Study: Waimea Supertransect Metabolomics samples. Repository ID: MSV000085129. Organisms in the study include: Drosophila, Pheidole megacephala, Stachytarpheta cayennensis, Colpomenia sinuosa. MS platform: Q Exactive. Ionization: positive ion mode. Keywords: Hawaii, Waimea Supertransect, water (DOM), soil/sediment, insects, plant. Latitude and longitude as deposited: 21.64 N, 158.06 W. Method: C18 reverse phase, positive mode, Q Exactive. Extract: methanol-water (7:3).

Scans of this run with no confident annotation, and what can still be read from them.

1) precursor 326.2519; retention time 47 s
strong (>30%): 117.0914 [C6H13O2+] 175.1329 [C9H19O3+] 309.2273 [C15H33O6+]
medium (5-30%): 81.0704 [C6H9+] 115.0758 [C6H11O2+] 193.1447 [C9H21O4+] 251.1856 [C12H27O5+]
weak (<5%): 222.0984 233.1748 [C12H25O4+] 308.2279
What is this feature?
Best ion formula, uncertain: C15H36NO6+. This scan alone may not settle the call.
Chance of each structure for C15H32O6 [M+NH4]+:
- PPG (5), CC(O)COC(C)COC(C)COC(C)COC(C)CO: 0.21
- OCCCOCCCOCCCOCCCOCCCO: 0.14
- CC(O)COCC(C)OCC(C)OCC(C)OCC(C)O (in silico): 0.04
- CC(O)COC(C)COCC(C)OCC(C)OCC(C)O: 0.03
- none of these: 0.58

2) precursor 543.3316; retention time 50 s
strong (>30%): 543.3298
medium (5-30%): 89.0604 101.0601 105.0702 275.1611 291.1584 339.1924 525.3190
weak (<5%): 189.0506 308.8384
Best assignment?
Fragments with one fitting formula: 105.0702 C8H9+, 101.0601 C5H9O2+, 89.0604 C4H9O2+. No confident formula. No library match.

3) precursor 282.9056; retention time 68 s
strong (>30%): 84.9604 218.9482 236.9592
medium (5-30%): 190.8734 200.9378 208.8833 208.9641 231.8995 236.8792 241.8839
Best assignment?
Reads as inorganic or metal-containing ion.

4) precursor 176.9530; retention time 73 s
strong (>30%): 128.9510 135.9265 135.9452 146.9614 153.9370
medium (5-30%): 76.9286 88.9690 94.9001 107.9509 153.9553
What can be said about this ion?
Reads as inorganic or metal-containing ion.
